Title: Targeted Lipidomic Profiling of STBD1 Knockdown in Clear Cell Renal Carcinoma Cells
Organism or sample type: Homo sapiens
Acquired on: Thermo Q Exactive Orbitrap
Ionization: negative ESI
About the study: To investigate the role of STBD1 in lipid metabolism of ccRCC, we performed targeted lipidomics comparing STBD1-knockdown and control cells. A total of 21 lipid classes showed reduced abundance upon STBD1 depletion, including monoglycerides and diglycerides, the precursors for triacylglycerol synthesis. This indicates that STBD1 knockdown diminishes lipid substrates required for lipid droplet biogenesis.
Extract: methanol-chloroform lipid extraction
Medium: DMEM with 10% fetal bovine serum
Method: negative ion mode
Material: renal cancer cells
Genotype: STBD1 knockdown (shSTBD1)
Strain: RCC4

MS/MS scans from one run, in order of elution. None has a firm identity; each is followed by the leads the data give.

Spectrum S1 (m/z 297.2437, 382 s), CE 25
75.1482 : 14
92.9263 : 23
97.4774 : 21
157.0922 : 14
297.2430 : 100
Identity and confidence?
Composition C18H33O3-; not identified further. This scan alone may not settle the call.

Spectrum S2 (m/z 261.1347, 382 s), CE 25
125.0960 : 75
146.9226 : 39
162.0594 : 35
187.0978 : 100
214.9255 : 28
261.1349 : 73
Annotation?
Ion formula probably C12H21O6-.

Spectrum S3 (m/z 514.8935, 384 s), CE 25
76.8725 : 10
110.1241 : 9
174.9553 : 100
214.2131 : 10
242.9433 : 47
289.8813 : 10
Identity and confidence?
Likely inorganic or metal-containing ion. Confidence 0.65.

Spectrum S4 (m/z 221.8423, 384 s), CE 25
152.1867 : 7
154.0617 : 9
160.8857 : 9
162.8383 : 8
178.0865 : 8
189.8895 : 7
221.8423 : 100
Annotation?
Likely inorganic or metal-containing ion. This scan alone may not settle the call. Confidence 0.78.

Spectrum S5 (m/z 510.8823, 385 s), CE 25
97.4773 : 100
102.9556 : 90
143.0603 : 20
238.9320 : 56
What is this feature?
Likely inorganic or metal-containing ion. This scan alone may not settle the call. Confidence 0.78.

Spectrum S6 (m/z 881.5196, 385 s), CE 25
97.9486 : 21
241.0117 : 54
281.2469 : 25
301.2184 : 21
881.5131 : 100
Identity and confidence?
Lipid PI 38:6 (C47H79O13P, [M-H]-); chains and positions are not fixed.

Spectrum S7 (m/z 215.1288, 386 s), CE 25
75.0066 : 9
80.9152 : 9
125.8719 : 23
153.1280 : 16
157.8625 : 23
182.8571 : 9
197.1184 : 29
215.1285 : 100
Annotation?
Mass differences fit H2O to 197.1184. Assigned ions: 197.1184 C11H17O3-, 153.1280 C10H17O-. C11H19O4-; most likely C11H20O4 as [M-H]-. No structure assigned.

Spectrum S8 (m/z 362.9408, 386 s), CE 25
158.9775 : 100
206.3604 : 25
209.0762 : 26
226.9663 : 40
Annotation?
Likely inorganic or metal-containing ion. This scan alone may not settle the call. Confidence 0.78.
